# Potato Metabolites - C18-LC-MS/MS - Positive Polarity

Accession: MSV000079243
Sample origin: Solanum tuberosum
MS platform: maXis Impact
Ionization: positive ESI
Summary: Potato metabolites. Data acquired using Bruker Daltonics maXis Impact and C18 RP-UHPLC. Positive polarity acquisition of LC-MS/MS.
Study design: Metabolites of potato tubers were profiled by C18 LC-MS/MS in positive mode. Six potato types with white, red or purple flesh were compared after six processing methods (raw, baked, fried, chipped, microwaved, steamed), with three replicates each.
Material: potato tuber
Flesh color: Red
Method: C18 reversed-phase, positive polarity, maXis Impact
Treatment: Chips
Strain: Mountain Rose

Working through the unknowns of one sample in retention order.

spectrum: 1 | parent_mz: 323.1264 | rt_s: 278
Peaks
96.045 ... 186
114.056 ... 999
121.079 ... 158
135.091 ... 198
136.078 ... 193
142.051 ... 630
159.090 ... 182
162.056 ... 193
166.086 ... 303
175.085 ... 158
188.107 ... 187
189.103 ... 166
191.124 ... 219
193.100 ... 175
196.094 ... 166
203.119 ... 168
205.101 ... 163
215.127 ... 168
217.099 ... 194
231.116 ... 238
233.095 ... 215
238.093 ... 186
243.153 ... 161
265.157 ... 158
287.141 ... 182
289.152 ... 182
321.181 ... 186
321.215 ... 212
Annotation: By mass alone: 114.056 C5H8NO2+.

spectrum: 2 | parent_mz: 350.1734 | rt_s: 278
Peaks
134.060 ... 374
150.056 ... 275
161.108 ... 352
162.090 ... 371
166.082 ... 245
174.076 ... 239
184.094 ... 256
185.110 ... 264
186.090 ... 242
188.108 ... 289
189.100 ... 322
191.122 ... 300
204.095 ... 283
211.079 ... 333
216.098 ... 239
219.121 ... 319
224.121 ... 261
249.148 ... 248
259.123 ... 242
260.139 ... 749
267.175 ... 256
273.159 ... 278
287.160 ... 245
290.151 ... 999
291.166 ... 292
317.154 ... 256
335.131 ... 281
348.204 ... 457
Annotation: Likely formula C17H23N3O5 ([M+H]+, ion C17H24N3O5+). A better scan would help confirm this.
Fragment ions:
  m/z 273.159 C16H21N2O2+ (loss of CH3NO3)
  m/z 260.139 C14H18N3O2+ (loss of C3H6O3)
  m/z 249.148 C15H21O3+
  m/z 224.121 C16H16O+•
  m/z 216.098 C8H14N3O4+
  m/z 188.108 C12H14NO+
  m/z 186.090 C12H12NO+
  m/z 174.076 C7H12NO4+
  m/z 166.082 C4H12N3O4+
  m/z 162.090 C10H12NO+
  m/z 161.108 C10H13N2+
  m/z 150.056 C8H8NO2+
  m/z 134.060 C8H8NO+

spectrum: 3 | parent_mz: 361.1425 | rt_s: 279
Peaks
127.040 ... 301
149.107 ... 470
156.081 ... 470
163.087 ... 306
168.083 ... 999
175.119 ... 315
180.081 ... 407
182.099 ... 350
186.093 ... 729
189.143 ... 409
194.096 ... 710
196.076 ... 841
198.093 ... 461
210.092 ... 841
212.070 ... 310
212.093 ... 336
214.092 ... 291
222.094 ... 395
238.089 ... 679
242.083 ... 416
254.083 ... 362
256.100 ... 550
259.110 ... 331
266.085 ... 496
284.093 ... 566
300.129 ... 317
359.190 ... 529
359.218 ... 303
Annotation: Best ion formula, uncertain: C18H21N2O6+. A better scan would help confirm this.

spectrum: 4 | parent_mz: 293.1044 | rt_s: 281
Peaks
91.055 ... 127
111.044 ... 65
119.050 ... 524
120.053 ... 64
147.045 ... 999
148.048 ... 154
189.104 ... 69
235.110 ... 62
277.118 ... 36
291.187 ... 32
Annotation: Likely formula C15H16O6 ([M+H]+, ion C15H17O6+). A better scan would help confirm this.
Fragment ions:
  m/z 147.045 C9H7O2+
  m/z 119.050 C8H7O+
  m/z 111.044 C6H7O2+
  m/z 91.055 C7H7+

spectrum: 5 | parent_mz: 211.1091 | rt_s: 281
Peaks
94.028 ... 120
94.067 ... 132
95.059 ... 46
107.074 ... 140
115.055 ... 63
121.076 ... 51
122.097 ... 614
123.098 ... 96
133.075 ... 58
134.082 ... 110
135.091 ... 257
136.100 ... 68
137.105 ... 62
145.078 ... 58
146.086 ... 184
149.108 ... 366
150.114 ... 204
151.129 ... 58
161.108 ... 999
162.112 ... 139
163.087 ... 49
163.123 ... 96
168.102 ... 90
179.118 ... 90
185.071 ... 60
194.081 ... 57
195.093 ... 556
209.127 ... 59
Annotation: Best ion formula, uncertain: C10H15N2O3+.

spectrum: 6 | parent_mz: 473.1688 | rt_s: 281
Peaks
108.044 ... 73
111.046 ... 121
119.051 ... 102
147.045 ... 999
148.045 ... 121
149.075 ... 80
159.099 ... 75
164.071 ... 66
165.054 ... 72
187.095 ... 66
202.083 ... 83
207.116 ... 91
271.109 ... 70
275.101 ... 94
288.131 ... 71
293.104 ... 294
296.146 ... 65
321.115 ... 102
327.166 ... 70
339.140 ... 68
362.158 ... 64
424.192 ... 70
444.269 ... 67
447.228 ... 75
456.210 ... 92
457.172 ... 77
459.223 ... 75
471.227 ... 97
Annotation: Composition C21H29O12+; not identified further. A better scan would help confirm this.
Candidates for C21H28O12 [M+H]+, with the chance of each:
  CC1OC(O)C(OC2OC(CO)C(O)C(O)C2OC(=O)C=Cc2ccc(O)cc2)C(O)C1O 12%
  CC1OC(OC2C(O)C(O)OC(COC(=O)C=Cc3ccc(O)cc3)C2O)C(O)C(O)C1O 4%
  CC1OC(OCC2OC(OC(=O)C=Cc3ccc(O)cc3)C(O)C(O)C2O)C(O)C(O)C1O 3%
  not listed 81%
Fragment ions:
  m/z 207.116 C16H15+
  m/z 187.095 C9H15O4+
  m/z 165.054 C9H9O3+
  m/z 147.045 C9H7O2+

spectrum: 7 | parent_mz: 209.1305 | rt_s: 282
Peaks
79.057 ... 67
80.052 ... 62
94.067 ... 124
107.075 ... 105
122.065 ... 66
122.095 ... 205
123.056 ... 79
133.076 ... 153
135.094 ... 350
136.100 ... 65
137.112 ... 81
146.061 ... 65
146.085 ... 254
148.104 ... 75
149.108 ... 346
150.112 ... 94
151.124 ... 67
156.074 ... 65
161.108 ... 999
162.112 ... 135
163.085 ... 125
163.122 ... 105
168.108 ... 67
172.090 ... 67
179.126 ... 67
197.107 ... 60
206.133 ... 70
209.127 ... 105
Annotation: Precursor loses C2H4O2 to 149.108. Tentative formulas, best first: C9H22O3P+ (score 0.37, explains 47%).

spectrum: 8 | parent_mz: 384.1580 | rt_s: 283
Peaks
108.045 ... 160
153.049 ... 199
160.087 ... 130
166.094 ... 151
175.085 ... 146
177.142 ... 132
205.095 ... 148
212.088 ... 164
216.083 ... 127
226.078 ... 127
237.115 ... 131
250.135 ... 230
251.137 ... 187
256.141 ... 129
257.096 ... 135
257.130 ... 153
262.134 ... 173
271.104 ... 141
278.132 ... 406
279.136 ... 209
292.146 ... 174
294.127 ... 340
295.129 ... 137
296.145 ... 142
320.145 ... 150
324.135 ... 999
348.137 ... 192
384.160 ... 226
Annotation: Precursor loses 2 H2O to 348.137, C2H4O2 to 324.135. By mass alone: 108.045 C6H6NO+. Tentative formulas, best first: C17H26N3O5S+ (score 0.31, explains 96%).
